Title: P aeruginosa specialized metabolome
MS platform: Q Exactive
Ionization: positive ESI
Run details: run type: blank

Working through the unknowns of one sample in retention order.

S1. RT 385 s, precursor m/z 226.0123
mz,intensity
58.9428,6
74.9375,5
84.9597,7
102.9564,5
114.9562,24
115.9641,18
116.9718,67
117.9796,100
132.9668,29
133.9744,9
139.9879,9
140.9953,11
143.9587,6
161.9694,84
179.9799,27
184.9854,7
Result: Likely inorganic or metal-containing ion. Estimated probability 0.80.

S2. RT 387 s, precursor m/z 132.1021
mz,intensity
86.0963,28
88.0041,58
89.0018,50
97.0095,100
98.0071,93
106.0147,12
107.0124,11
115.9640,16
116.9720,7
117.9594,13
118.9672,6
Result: Ion formula C6H14NO2+; adduct and structure open. Some main peaks are unassigned, so the spectrum may be mixed.

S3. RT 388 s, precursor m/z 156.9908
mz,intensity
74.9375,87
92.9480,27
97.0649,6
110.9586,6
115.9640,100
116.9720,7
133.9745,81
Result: Likely inorganic or metal-containing ion. Estimated probability 0.80.

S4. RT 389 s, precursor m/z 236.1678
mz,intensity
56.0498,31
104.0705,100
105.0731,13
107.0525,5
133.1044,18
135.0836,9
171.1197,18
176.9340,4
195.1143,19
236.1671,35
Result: Candidate ion formulas, none certain: C11H26NO2S+ (score 0.80, explains 85%). The first would be C11H25NO2S as [M+H]+. Assuming C11H26NO2S+: peaks explained: 171.1197 C10H19S+, 135.0836 C6H15OS+, 133.1044 C7H17S+, 107.0525 C4H11OS+, 104.0705 C4H10NO2+, 56.0498 C3H6N+.

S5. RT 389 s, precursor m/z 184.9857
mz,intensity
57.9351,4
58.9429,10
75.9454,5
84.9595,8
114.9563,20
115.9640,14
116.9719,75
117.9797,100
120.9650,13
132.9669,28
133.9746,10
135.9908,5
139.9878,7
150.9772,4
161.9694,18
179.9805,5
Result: Likely inorganic or metal-containing ion. Estimated probability 0.80.

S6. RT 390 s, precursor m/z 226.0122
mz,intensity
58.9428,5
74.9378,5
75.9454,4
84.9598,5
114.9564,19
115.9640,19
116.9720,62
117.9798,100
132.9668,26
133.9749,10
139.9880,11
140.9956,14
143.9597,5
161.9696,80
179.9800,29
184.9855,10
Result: Likely inorganic or metal-containing ion. Estimated probability 0.80.

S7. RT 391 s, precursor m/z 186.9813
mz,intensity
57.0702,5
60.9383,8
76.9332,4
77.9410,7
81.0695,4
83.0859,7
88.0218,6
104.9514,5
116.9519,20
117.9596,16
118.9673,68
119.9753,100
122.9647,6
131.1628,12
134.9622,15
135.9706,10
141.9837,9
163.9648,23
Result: Likely inorganic or metal-containing ion. Estimated probability 0.80.

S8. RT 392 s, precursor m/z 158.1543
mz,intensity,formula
56.0496,7,C3H6N+
57.0702,23,C4H9+
59.0494,4,C3H7O+ (C6H13N lost)
67.0542,6,C5H7+ (C4H13NO lost)
69.0699,6,C5H9+ (C4H11NO lost)
70.0651,5,C4H8N+ (C5H12O lost)
71.0491,10,C4H7O+ (C5H13N lost)
74.0236,5,
74.9372,3,
78.9969,4,
81.0699,9,C6H9+ (C3H11NO lost)
84.0806,5,C5H10N+ (C4H10O lost)
85.0648,8,C5H9O+ (C4H11N lost)
86.0964,10,C5H12N+ (C4H8O lost)
95.0490,5,
95.0856,5,C7H11+ (C2H9NO lost)
97.0075,17,
102.0549,3,
102.0913,33,C5H12NO+ (C4H8 lost)
106.9920,6,
112.0757,4,
112.1120,17,C7H14N+ (C2H6O lost)
113.0597,6,
116.1071,3,C6H14NO+ (C3H6 lost)
123.1166,5,C9H15+ (H2O + NH3 lost)
125.0024,34,
140.1436,16,C9H18N+ (H2O lost)
158.1539,100,C9H20NO+ precursor
Result: Ion C9H20NO+, likely [M+H]+ of C9H19NO; structure open. A better scan would help confirm this. Estimated probability 0.75.

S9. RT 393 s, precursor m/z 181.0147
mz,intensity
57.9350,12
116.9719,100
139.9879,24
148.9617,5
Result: Likely inorganic or metal-containing ion. Estimated probability 0.80.

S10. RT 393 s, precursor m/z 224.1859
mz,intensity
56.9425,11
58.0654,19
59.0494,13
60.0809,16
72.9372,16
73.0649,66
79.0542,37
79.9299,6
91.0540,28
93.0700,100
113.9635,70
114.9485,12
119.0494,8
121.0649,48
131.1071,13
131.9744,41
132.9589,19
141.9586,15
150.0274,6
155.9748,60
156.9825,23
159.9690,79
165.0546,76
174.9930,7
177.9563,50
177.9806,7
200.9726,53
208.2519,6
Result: Tentative composition C10H26NO4+.

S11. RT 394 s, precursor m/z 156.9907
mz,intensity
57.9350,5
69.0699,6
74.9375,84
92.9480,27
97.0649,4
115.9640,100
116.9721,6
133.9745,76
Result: Likely inorganic or metal-containing ion. Estimated probability 0.80.

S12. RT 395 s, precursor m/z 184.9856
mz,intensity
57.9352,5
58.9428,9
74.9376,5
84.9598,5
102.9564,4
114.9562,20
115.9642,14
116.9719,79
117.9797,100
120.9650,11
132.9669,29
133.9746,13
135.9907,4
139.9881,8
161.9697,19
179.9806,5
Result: Likely inorganic or metal-containing ion. Estimated probability 0.80.

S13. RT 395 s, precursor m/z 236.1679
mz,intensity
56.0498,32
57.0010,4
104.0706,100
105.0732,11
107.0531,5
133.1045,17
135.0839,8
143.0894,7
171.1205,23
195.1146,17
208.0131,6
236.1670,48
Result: Candidate ion formulas, none certain: C11H26NO2S+ (score 0.73, explains 67%). The first would be C11H25NO2S as [M+H]+. Assuming C11H26NO2S+: assigned ions: 171.1205 C10H19S+, 143.0894 C8H15S+, 135.0839 C6H15OS+, 133.1045 C7H17S+, 107.0531 C4H11OS+, 104.0706 C4H10NO2+, 56.0498 C3H6N+.

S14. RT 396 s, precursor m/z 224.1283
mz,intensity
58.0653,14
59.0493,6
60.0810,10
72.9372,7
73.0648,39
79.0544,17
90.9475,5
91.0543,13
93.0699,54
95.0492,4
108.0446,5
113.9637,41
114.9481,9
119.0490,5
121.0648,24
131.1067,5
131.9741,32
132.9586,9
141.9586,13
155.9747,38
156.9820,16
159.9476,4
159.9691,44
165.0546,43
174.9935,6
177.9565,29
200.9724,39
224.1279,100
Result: Ion formula C12H18NO3+; adduct and structure open.

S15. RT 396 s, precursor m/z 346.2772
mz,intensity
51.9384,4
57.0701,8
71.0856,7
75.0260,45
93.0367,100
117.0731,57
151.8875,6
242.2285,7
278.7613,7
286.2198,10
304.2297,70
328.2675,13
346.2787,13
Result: Neutral losses: H2O to 328.2675, C3H6 to 304.2297. Small ions: 71.0856 C5H11+, 57.0701 C4H9+. Candidate ion formulas, none certain: C19H40NO2S+ (score 0.22, explains 82%).

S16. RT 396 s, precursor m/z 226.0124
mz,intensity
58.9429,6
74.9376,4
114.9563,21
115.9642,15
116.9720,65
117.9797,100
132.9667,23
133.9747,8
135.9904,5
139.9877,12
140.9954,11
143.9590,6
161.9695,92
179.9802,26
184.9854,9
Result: Likely inorganic or metal-containing ion. Estimated probability 0.80.

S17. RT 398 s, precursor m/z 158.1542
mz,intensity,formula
56.0498,7,C3H6N+
57.0702,21,C4H9+
59.0493,4,C3H7O+ (C6H13N lost)
67.0545,5,C5H7+ (C4H13NO lost)
69.0699,5,C5H9+ (C4H11NO lost)
70.0652,4,C4H8N+ (C5H12O lost)
71.0494,12,C4H7O+ (C5H13N lost)
74.0236,4,
74.9375,6,
81.0699,11,C6H9+ (C3H11NO lost)
84.0809,7,C5H10N+ (C4H10O lost)
85.0649,8,C5H9O+ (C4H11N lost)
86.0965,9,C5H12N+ (C4H8O lost)
88.0760,4,C4H10NO+ (C5H10 lost)
95.0495,5,
97.0077,14,
98.0964,6,C6H12N+ (C3H8O lost)
102.0549,4,
102.0915,28,C5H12NO+ (C4H8 lost)
106.9921,8,
112.0757,4,
112.1121,16,C7H14N+ (C2H6O lost)
113.0598,3,
123.1169,3,C9H15+ (H2O + NH3 lost)
125.0028,31,
134.9721,5,
140.1437,18,C9H18N+ (H2O lost)
158.1541,100,C9H20NO+ precursor
Result: Ion C9H20NO+, likely [M+H]+ of C9H19NO; structure open. Estimated probability 0.82.
Possible structures for C9H19NO [M+H]+ (probability): 1-aminonon-1-en-2-ol, CCCCCCCC(O)=CN (0.06); 5-Nonanone, oxime, CCCCC(CCCC)=NO (0.04); not listed (0.90)

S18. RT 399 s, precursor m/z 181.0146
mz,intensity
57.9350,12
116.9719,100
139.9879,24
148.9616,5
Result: Likely inorganic or metal-containing ion. Estimated probability 0.80.

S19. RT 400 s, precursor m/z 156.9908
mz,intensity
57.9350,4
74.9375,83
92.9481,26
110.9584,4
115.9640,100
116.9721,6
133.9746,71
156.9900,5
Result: Likely inorganic or metal-containing ion. Estimated probability 0.80.
